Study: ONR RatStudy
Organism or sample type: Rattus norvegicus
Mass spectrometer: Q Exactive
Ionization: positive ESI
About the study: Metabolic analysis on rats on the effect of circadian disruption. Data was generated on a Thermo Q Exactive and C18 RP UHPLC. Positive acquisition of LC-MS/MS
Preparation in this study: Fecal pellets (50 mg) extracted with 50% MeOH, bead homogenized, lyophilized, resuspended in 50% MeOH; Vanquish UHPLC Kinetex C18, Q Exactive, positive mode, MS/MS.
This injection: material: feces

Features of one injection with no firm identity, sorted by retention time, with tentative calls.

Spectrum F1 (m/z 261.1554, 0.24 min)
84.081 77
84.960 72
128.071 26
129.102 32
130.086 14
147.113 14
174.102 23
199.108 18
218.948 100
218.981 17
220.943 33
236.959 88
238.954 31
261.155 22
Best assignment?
Composition C10H21N4O4+; not identified further. A better scan would help confirm this. Some main peaks are unassigned, so the spectrum may be mixed.

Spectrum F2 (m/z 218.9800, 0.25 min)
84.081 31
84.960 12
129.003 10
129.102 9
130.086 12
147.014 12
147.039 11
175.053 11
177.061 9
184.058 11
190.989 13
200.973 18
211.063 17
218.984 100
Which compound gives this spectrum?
Reads as inorganic or metal-containing ion. A better scan would help confirm this.

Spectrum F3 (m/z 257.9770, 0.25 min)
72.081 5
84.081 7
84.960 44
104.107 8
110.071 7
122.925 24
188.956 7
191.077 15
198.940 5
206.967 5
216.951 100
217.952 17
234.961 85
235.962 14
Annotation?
Reads as inorganic or metal-containing ion.

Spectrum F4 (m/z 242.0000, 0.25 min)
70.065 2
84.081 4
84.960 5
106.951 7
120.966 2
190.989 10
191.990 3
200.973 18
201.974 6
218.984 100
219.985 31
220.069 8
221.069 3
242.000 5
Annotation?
Reads as inorganic or metal-containing ion.

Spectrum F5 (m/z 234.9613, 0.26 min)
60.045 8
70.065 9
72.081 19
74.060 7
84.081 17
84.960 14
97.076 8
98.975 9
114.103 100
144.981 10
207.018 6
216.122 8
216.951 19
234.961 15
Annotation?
Likely calcium adduct ion: CaC8H5NO3S+.

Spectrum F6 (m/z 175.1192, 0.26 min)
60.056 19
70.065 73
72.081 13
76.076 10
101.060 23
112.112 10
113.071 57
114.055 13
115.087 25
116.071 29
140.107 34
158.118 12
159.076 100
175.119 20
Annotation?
C6H15N4O2+; most likely C6H14N4O2 as [M+H]+. No structure assigned.
Candidates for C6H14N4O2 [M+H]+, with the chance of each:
  Arginine, NC(N)=NCCCC(N)C(=O)O: 0.36
  not listed: 0.64
Annotated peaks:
  m/z 175.119 C6H15N4O2+ precursor
  m/z 116.071 C5H10NO2+ (loss of CH5N3)
  m/z 115.087 C5H11N2O+ (loss of CH4N2O)
  m/z 114.055 C5H8NO2+ (loss of CH7N3)
  m/z 113.071 C5H9N2O+ (loss of CH6N2O)
  m/z 76.076 C3H10NO+ (loss of C3H5N3O)
  m/z 72.081 C4H10N+
  m/z 70.065 C4H8N+

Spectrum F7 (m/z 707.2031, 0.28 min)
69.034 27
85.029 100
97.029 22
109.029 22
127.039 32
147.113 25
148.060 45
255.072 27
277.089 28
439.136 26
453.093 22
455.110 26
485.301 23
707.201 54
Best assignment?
Low-mass fragments fit 147.113 C6H15N2O2+, 85.029 C4H5O2+, 69.034 C4H5O+. No formula scored well. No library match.

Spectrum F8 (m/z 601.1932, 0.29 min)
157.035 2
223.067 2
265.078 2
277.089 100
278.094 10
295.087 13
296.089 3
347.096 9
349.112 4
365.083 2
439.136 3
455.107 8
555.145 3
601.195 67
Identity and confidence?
C21H38NaO18+; most likely C21H38O18 as [M+Na]+. No structure assigned. Class: Glycerolipids.
Annotated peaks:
  m/z 601.195 C21H38NaO18+ precursor
  m/z 347.096 C12H20NaO10+
  m/z 277.089 C9H18NaO8+

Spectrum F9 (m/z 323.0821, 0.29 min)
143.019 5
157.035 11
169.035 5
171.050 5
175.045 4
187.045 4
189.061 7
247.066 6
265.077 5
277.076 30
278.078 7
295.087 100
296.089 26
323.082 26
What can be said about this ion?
Precursor loses CO to 295.087, CH2O2 to 277.076. Tentative formulas, best first: C9H15N4O9+ 0.13. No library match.

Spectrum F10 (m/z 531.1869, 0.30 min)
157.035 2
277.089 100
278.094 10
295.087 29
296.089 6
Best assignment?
C18H36NaO16+; most likely C9H18O8 as [2M+Na]+. No structure assigned. Another ion of the same compound would help confirm this.
Annotated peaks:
  m/z 277.089 C9H18NaO8+

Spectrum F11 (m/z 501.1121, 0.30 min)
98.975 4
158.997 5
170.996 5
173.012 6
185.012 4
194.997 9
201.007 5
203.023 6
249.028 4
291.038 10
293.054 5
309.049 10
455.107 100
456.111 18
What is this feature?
Reads as metal adduct ion.

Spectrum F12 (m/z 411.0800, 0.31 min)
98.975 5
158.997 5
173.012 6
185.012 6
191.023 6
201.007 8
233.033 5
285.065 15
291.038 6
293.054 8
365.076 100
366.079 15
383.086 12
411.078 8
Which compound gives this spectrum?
Precursor loses CO to 383.086, CH2O2 to 365.076. Tentative formulas, best first: C14H20ClN2O10+ 0.17. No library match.

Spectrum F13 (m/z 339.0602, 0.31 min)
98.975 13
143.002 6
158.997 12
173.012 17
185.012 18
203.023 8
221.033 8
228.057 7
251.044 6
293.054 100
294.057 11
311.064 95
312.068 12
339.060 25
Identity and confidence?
Reads as metal adduct ion.

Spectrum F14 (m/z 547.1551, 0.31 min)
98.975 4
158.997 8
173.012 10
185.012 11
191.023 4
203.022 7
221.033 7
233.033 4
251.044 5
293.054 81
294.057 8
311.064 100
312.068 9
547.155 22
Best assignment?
Tentative formulas, best first: C17H33N4O12P2+ 0.16. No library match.

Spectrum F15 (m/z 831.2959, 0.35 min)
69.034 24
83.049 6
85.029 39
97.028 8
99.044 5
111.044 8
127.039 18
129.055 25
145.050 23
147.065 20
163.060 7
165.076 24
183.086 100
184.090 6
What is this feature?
C30H55O26+; most likely C30H54O26 as [M+H]+. No structure assigned.
Annotated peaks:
  m/z 183.086 C6H15O6+
  m/z 165.076 C6H13O5+
  m/z 163.060 C6H11O5+
  m/z 147.065 C6H11O4+
  m/z 145.050 C6H9O4+
  m/z 129.055 C6H9O3+
  m/z 127.039 C6H7O3+
  m/z 111.044 C6H7O2+
  m/z 99.044 C5H7O2+
  m/z 97.028 C5H5O2+
  m/z 85.029 C4H5O2+
  m/z 83.049 C5H7O+
  m/z 69.034 C4H5O+

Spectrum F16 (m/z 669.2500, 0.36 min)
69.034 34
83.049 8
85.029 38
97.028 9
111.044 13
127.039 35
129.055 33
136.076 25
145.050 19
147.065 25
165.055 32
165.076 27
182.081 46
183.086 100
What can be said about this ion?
Tentative formulas, best first: C23H46N2O18P+ 0.51; C22H45N4O17S+ 0.45. If C23H46N2O18P+: peaks explained: 183.086 C6H15O6+, 182.081 C9H12NO3+, 165.076 C6H13O5+, 165.055 C9H9O3+, 147.065 C6H11O4+, 145.050 C6H9O4+, 136.076 C8H10NO+, 129.055 C6H9O3+, 127.039 C6H7O3+, 111.044 C6H7O2+, 97.028 C5H5O2+, 85.029 C4H5O2+, 83.049 C5H7O+, 69.034 C4H5O+. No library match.

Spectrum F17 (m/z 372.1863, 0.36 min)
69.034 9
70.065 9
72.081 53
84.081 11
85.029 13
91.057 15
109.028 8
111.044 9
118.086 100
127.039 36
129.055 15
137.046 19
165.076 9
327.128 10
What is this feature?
Precursor loses C2H7N to 327.128. Low-mass fragments fit 118.086 C5H12NO2+, 85.029 C4H5O2+, 84.081 C5H10N+, 72.081 C4H10N+, 70.065 C4H8N+, 69.034 C4H5O+. No formula scored well. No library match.

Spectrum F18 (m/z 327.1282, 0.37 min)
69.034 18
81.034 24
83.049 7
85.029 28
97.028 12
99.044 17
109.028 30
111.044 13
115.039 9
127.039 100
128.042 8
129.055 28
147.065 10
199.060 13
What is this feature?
Composition C12H23O10+; not identified further.
Candidates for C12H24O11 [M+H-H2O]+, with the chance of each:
  maltitol, OCC(O)C(O)C(OC1OC(CO)C(O)C(O)C1O)C(O)CO: 0.28
  alpha-Galf-(1->2)-Gal-OH, OCC(O)C(O)C(O)C(CO)OC1OC(C(O)CO)C(O)C1O: 0.03
  not listed: 0.69
Annotated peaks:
  m/z 199.060 C9H11O5+
  m/z 147.065 C6H11O4+
  m/z 129.055 C6H9O3+
  m/z 127.039 C6H7O3+
  m/z 115.039 C5H7O3+
  m/z 111.044 C6H7O2+
  m/z 109.028 C6H5O2+
  m/z 99.044 C5H7O2+
  m/z 97.028 C5H5O2+
  m/z 85.029 C4H5O2+
  m/z 83.049 C5H7O+
  m/z 81.034 C5H5O+
  m/z 69.034 C4H5O+

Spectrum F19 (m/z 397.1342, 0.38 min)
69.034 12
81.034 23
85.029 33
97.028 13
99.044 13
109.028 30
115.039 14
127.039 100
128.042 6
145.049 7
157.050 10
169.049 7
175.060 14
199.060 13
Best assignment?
C15H25O12+; most likely C15H24O12 as [M+H]+. No structure assigned.
Annotated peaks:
  m/z 199.060 C9H11O5+
  m/z 175.060 C7H11O5+
  m/z 169.049 C8H9O4+
  m/z 157.050 C7H9O4+
  m/z 145.049 C6H9O4+
  m/z 127.039 C6H7O3+
  m/z 115.039 C5H7O3+
  m/z 109.028 C6H5O2+
  m/z 99.044 C5H7O2+
  m/z 97.028 C5H5O2+
  m/z 85.029 C4H5O2+
  m/z 81.034 C5H5O+
  m/z 69.034 C4H5O+

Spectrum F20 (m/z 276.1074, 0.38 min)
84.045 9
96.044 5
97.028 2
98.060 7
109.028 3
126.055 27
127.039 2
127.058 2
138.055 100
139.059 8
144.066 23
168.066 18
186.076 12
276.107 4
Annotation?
[M+H-H2O]+ of C11H19NO8, probably N-Acetylmuramic Acid, CC(=O)NC1C(O)OC(CO)C(O)C1OC(C)C(=O)O. Class: Organooxygen compounds.
Candidates, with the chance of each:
  N-Acetylmuramic Acid, CC(=O)NC1C(O)OC(CO)C(O)C1OC(C)C(=O)O as [M+H-H2O]+: 0.77
  CC(O)=NC1C2OCC(O2)C(O)C1OC(C)C(=O)O as [M+H]+: 0.13
  not listed: 0.10
Annotated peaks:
  m/z 276.107 C11H18NO7+ precursor
  m/z 186.076 C8H12NO4+ (loss of C3H6O3)
  m/z 168.066 C8H10NO3+
  m/z 144.066 C6H10NO3+
  m/z 138.055 C7H8NO2+
  m/z 126.055 C6H8NO2+
  m/z 98.060 C5H8NO+
  m/z 96.044 C5H6NO+
  m/z 84.045 C4H6NO+

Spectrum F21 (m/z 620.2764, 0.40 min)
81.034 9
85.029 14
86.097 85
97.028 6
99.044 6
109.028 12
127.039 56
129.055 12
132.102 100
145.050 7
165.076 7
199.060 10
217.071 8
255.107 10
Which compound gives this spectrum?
Ion formula probably C24H46NO17+.
Annotated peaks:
  m/z 255.107 C9H19O8+
  m/z 217.071 C9H13O6+
  m/z 199.060 C9H11O5+
  m/z 165.076 C6H13O5+
  m/z 145.050 C6H9O4+
  m/z 132.102 C6H14NO2+
  m/z 129.055 C6H9O3+
  m/z 127.039 C6H7O3+
  m/z 109.028 C6H5O2+
  m/z 99.044 C5H7O2+
  m/z 97.028 C5H5O2+
  m/z 86.097 C5H12N+
  m/z 85.029 C4H5O2+
  m/z 81.034 C5H5O+

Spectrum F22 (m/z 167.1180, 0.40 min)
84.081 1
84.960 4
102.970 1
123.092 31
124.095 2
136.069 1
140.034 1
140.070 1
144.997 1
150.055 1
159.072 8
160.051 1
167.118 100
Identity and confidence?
Ion formula probably C9H15N2O+.
Annotated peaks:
  m/z 167.118 C9H15N2O+ precursor
  m/z 123.092 C7H11N2+ (loss of C2H4O)

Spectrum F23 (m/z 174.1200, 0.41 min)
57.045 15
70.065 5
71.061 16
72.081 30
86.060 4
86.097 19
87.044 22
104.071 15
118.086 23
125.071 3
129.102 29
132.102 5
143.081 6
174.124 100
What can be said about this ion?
No formula scored well. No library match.

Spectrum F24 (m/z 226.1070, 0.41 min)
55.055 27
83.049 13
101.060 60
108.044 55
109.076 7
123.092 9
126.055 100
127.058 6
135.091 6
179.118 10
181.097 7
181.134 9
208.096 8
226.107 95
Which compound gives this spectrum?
C11H16NO4+; most likely C11H15NO4 as [M+H]+. No structure assigned.
Candidates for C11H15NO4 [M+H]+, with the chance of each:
  5-(3-hydroxy-2-methyl-4-oxo-1-pyridinyl)pentanoic acid, Cc1c(O)c(=O)ccn1CCCCC(=O)O: 0.24
  not listed: 0.76
Annotated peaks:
  m/z 226.107 C11H16NO4+ precursor
  m/z 208.096 C11H14NO3+ (loss of H2O)
  m/z 126.055 C6H8NO2+
  m/z 108.044 C6H6NO+
  m/z 101.060 C5H9O2+
  m/z 83.049 C5H7O+
  m/z 55.055 C4H7+

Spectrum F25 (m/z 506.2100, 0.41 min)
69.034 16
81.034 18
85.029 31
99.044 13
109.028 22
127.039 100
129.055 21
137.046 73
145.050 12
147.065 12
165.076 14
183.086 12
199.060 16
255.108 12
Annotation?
Ion formula probably C18H36NO15+.
Annotated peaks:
  m/z 255.108 C9H19O8+
  m/z 199.060 C9H11O5+
  m/z 183.086 C6H15O6+
  m/z 165.076 C6H13O5+
  m/z 147.065 C6H11O4+
  m/z 145.050 C6H9O4+
  m/z 129.055 C6H9O3+
  m/z 127.039 C6H7O3+
  m/z 109.028 C6H5O2+
  m/z 99.044 C5H7O2+
  m/z 85.029 C4H5O2+
  m/z 81.034 C5H5O+
  m/z 69.034 C4H5O+

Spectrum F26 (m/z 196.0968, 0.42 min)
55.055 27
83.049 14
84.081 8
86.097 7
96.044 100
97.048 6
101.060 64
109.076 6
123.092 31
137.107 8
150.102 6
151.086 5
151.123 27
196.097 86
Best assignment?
C10H14NO3+; most likely C10H13NO3 as [M+H]+. No structure assigned.
Candidates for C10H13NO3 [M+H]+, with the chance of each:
  5-(4-oxo-1-pyridinyl)pentanoic acid, O=C(O)CCCCn1ccc(=O)cc1: 0.10
  not listed: 0.90
Annotated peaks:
  m/z 196.097 C10H14NO3+ precursor
  m/z 101.060 C5H9O2+ (loss of C5H5NO)
  m/z 96.044 C5H6NO+
  m/z 84.081 C5H10N+
  m/z 83.049 C5H7O+
  m/z 55.055 C4H7+

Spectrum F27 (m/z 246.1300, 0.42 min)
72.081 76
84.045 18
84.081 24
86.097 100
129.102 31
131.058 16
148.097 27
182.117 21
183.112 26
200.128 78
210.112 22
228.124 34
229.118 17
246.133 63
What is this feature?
Low-mass fragments fit 148.097 C6H14NO3+, 86.097 C5H12N+, 84.081 C5H10N+, 72.081 C4H10N+. No formula scored well. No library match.

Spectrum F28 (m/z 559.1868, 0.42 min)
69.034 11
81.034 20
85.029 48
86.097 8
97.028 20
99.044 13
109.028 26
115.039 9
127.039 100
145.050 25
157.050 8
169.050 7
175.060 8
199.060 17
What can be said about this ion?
C21H35O17+; most likely C21H34O17 as [M+H]+. No structure assigned.
Annotated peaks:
  m/z 199.060 C9H11O5+
  m/z 175.060 C7H11O5+
  m/z 169.050 C8H9O4+
  m/z 157.050 C7H9O4+
  m/z 145.050 C6H9O4+
  m/z 127.039 C6H7O3+
  m/z 115.039 C5H7O3+
  m/z 109.028 C6H5O2+
  m/z 99.044 C5H7O2+
  m/z 97.028 C5H5O2+
  m/z 85.029 C4H5O2+
  m/z 81.034 C5H5O+
  m/z 69.034 C4H5O+

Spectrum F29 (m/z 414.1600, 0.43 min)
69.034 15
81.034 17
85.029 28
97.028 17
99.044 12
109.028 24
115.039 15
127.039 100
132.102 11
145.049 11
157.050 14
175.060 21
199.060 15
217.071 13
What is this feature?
C15H28NO12+; most likely C15H24O12 as [M+NH4]+. No structure assigned.
Annotated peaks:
  m/z 217.071 C9H13O6+
  m/z 199.060 C9H11O5+
  m/z 175.060 C7H11O5+
  m/z 157.050 C7H9O4+
  m/z 145.049 C6H9O4+
  m/z 127.039 C6H7O3+
  m/z 115.039 C5H7O3+
  m/z 109.028 C6H5O2+
  m/z 99.044 C5H7O2+
  m/z 97.028 C5H5O2+
  m/z 85.029 C4H5O2+
  m/z 81.034 C5H5O+
  m/z 69.034 C4H5O+
